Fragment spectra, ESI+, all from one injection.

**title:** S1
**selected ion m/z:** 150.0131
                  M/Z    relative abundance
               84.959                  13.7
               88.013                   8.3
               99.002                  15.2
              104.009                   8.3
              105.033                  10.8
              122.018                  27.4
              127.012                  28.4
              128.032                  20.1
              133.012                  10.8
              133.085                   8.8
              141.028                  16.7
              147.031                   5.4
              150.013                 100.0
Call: Neutral losses: CO to 122.018. Formula: undetermined. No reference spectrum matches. It comes off at 0.8 min.

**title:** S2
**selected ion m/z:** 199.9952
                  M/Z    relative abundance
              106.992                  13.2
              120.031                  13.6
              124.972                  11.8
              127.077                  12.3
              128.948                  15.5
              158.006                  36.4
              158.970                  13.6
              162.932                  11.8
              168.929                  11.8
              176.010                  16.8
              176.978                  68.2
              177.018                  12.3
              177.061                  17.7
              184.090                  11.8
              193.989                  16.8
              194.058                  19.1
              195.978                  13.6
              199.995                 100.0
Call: Formula: undetermined. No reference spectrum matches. It comes off at 3.2 min.

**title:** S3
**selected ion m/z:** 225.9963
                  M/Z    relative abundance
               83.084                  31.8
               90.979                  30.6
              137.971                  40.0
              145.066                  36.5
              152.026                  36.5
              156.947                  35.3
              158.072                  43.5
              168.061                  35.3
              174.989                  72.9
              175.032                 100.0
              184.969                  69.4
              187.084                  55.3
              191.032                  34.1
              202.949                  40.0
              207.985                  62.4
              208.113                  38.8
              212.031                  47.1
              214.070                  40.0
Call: Neutral losses: H2O to 207.985. Formula: undetermined. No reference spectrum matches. It comes off at 4.8 min.

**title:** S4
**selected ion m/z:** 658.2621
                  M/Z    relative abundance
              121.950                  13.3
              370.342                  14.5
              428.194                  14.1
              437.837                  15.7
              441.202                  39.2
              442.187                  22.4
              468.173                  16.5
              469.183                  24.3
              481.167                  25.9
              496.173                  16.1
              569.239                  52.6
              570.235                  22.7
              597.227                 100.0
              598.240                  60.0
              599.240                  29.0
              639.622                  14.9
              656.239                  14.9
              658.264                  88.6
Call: Neutral losses: C2H4O2 to 598.240. Formula: undetermined. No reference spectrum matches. It comes off at 8.5 min.

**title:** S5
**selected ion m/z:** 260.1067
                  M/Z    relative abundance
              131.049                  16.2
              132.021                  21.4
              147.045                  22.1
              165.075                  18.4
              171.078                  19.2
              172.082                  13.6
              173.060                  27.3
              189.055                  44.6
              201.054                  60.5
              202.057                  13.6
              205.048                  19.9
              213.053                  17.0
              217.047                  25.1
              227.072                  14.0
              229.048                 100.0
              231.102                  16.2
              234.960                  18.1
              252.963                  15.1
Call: Formula: undetermined. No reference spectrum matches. It comes off at 15.0 min.

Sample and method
Species: Citrus sinensis
Acquired on: maXis 4G
Preparation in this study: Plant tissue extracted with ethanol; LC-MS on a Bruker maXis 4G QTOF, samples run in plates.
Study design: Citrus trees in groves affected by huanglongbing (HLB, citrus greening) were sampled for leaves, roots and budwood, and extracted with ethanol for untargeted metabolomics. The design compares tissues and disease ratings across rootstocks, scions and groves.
Sample: hlb disease rating: 5; strain: Valencia; health: Sick; material: Leaf; genotype: rootstock: Swingle
Dataset: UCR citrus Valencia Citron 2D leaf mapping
